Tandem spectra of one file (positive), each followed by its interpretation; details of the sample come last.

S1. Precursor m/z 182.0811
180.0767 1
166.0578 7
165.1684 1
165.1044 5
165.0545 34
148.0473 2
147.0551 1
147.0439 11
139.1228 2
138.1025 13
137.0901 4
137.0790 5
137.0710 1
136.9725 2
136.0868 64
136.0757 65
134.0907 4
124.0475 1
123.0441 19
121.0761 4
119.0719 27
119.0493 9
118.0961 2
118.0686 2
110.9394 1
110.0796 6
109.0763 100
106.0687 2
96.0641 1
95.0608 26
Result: The ion is C9H12NO3+. The spectrum may be mixed. Observed at 7.4 min. CE 30.

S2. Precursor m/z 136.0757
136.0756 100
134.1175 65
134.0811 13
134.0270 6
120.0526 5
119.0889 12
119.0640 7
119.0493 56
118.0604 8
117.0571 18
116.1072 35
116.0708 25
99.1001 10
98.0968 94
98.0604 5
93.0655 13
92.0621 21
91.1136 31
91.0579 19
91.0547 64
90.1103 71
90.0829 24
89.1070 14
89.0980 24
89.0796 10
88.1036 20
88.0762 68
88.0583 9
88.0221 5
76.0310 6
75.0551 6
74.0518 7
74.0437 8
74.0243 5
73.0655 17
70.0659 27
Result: The ion is C8H10NO+. Much of the strong signal is not assigned to this ion. The spectrum may be mixed. Observed at 7.4 min. CE 30.

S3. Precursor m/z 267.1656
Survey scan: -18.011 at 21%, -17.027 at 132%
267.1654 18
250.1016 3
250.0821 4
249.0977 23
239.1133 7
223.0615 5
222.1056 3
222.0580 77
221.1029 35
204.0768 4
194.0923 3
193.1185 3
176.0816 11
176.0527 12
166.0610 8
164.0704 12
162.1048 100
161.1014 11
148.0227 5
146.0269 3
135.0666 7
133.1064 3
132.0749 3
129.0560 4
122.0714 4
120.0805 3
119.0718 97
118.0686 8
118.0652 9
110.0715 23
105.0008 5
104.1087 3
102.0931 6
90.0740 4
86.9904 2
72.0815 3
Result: Small ions: 135.0666 C6H7N4+, 118.0652 C8H8N+, 110.0715 C5H8N3+. No formula scored well. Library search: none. Observed at 7.4 min. CE 30.

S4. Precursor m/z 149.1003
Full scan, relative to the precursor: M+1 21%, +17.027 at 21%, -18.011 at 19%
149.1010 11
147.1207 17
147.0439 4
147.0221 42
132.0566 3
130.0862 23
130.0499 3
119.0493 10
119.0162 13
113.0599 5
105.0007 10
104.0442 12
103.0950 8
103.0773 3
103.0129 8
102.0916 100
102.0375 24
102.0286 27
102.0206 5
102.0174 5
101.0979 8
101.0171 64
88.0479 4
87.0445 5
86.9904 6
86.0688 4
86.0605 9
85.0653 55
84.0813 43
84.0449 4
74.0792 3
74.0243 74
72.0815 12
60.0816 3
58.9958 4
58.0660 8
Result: Best ion formula, uncertain: C6H14NO3+. What was isolated is the M+1 isotope of that ion. Observed at 7.4 min. CE 30.

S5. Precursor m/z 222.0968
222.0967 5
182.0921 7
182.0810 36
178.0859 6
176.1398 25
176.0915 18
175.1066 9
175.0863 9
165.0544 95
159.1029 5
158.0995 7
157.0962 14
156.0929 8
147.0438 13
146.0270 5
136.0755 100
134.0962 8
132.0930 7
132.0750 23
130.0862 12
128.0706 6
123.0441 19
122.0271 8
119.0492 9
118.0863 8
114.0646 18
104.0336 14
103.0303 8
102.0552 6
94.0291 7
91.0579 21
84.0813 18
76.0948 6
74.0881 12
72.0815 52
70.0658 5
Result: Ion C8H16NO6+, likely [M+H]+ of C8H15NO6; structure open. The spectrum may be mixed. Observed at 7.5 min. CE 30.

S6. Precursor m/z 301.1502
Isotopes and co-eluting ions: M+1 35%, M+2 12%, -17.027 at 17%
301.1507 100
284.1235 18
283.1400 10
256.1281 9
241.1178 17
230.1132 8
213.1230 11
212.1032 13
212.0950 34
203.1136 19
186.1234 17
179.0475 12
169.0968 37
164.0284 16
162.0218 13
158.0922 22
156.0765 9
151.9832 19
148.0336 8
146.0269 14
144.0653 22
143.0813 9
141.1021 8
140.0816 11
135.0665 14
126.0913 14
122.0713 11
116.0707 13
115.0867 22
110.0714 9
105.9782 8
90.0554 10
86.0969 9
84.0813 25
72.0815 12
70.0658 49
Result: Precursor loses NH3 to 284.1235, H2O to 283.1400. Small ions: 158.0922 C6H12N3O2+, 156.0765 C6H10N3O2+, 144.0653 C6H10NO3+, 143.0813 C6H11N2O2+, 141.1021 C7H13N2O+, 140.0816 C6H10N3O+, 135.0665 C6H7N4+, 126.0913 C7H12NO+, 122.0713 C6H8N3+, 116.0707 C5H10NO2+, 115.0867 C5H11N2O+, 110.0714 C5H8N3+, 90.0554 C3H8NO2+, 86.0969 C5H12N+, 84.0813 C5H10N+, 72.0815 C4H10N+, 70.0658 C4H8N+. No formula scored well. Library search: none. Observed at 7.5 min. CE 30.

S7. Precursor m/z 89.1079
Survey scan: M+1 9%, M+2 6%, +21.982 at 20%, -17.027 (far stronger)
89.1076 1 C4H13N2+ precursor
87.0098 2
73.0848 5
72.0815 100 C4H10N+
72.0451 3
71.0773 1
70.0659 13
59.0604 2
55.0551 1
Result: Ion C4H13N2+, likely [M+H]+ of C4H12N2; structure open. Observed at 7.5 min. CE 30.
Candidates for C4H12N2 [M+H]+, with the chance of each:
Putrescine, NCCCCN, p=11%
1,1-Dimethylethylenediamine, CN(C)CCN, p=5%
N-Ethylethylenediamine, CCNCCN, p=3%
other, p=81%

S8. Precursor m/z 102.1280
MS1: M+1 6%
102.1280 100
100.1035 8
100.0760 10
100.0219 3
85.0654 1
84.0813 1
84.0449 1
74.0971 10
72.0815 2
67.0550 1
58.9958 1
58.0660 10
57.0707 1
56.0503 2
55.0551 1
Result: Best ion formula, uncertain: C6H16N+. Observed at 7.5 min. CE 30.

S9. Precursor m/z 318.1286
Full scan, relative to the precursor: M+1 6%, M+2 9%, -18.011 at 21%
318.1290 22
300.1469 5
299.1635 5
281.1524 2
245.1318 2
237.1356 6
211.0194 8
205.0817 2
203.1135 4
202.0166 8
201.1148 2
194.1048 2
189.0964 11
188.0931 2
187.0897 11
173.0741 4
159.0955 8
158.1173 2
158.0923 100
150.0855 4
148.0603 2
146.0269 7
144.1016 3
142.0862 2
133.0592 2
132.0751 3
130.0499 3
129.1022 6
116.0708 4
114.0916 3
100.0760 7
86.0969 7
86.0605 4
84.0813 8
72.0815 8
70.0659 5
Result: Small ions: 158.0923 C6H12N3O2+, 129.1022 C6H13N2O+, 100.0760 C5H10NO+, 86.0969 C5H12N+, 84.0813 C5H10N+, 72.0815 C4H10N+, 70.0659 C4H8N+. No formula scored well. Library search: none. Observed at 7.5 min. CE 30.

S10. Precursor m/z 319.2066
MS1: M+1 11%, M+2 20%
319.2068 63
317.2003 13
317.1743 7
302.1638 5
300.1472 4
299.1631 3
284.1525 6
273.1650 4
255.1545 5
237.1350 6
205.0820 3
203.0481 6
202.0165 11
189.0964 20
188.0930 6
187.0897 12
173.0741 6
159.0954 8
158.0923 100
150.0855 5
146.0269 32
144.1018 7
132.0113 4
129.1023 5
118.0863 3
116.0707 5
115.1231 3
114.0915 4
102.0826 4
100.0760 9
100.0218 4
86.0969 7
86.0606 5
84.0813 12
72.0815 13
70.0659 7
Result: Small ions: 144.1018 C7H14NO2+, 100.0760 C5H10NO+, 86.0969 C5H12N+, 86.0606 C4H8NO+, 84.0813 C5H10N+, 72.0815 C4H10N+, 70.0659 C4H8N+. No formula scored well. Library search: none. Observed at 7.4 min. CE 30.

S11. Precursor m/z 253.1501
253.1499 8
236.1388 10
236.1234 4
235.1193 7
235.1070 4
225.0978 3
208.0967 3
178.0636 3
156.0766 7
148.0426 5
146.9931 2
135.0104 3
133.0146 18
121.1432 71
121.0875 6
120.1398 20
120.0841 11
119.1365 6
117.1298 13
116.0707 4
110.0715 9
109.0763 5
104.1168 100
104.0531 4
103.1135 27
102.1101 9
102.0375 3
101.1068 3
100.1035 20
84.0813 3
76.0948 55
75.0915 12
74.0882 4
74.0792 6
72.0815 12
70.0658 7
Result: Small ions: 110.0715 C5H8N3+, 75.0915 C3H11N2+, 72.0815 C4H10N+, 70.0658 C4H8N+. No formula scored well. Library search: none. Observed at 7.5 min. CE 30.

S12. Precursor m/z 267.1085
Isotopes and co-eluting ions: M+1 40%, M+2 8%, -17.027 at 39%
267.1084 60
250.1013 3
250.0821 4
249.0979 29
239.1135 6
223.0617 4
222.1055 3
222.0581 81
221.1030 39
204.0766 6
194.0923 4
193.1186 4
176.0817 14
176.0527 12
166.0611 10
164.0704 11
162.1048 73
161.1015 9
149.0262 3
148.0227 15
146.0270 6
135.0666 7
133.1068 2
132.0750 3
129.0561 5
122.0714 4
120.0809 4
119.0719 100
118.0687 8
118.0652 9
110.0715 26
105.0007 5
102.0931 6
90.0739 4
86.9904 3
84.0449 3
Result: Precursor loses H2O to 249.0979, CH2O2 to 221.1030. Small ions: 135.0666 C6H7N4+, 118.0652 C8H8N+, 110.0715 C5H8N3+. No formula scored well. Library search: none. Observed at 7.4 min. CE 30.

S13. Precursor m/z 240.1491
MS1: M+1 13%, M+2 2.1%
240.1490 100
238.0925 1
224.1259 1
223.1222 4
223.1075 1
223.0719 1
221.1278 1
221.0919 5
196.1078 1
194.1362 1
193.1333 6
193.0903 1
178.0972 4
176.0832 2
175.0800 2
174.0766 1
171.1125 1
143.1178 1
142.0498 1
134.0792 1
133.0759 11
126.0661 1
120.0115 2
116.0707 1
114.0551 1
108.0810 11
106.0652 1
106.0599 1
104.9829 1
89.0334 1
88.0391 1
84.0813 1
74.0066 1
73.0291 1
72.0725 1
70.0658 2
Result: [M+H]+ of C15H17N3; probably Ditolylguanidine, Cc1ccccc1N=C(N)Nc1ccccc1C or a near isomer. Observed at 7.5 min. CE 30.

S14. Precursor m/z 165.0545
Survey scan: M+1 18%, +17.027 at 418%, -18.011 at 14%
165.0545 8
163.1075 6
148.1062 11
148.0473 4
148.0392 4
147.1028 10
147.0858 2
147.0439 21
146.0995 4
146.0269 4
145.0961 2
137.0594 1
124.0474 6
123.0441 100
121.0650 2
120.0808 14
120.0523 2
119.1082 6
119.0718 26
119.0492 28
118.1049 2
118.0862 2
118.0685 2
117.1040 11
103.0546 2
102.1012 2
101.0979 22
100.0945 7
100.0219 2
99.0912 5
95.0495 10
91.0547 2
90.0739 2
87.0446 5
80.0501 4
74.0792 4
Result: Precursor loses H2O to 147.0439, C2H2O to 123.0441, CH2O2 to 119.0492. Tentative formulas, best first: C9H9O3+ (37% of fragment height). Under C9H9O3+: fragment formulas: 147.0439 C9H7O2+, 123.0441 C7H7O2+, 119.0492 C8H7O+, 95.0495 C6H7O+. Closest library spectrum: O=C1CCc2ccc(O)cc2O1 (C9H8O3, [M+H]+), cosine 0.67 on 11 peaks; too weak to name it. Observed at 7.5 min. CE 30.

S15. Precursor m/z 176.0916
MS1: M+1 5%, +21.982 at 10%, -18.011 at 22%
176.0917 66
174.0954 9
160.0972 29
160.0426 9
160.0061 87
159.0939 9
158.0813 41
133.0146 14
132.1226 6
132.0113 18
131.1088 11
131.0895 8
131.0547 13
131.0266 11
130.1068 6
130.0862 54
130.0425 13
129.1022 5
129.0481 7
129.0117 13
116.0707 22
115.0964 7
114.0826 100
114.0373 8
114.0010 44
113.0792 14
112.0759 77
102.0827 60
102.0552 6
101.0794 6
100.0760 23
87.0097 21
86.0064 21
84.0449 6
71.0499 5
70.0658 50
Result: Ion C7H14NO4+, likely [M+H]+ of C7H13NO4; structure open. Observed at 7.4 min. CE 30.

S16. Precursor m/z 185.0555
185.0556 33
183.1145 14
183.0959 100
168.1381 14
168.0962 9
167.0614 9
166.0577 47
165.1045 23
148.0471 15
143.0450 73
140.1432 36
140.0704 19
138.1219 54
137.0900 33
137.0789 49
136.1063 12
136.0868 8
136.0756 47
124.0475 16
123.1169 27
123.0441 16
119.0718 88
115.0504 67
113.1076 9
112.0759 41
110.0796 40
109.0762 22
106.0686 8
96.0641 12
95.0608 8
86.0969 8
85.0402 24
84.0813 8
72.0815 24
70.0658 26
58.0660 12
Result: The ion is C7H9N2O4+. A better scan would help confirm this. Much of the strong signal is not assigned to this ion. The spectrum may be mixed. Observed at 7.4 min. CE 30.

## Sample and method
Source: Mus musculus gut microbiota
Mass spectrometer: Thermo Q Exactive Orbitrap
Run details: material: culture medium of fecal microbiota; treatment: 13C-inulin; time: 24 h; method: HILIC positive mode; dose: 4 g/L; chromatography: HILIC; SeQuant ZIC-HILIC (150 x 2.1mm, 5um)
Project: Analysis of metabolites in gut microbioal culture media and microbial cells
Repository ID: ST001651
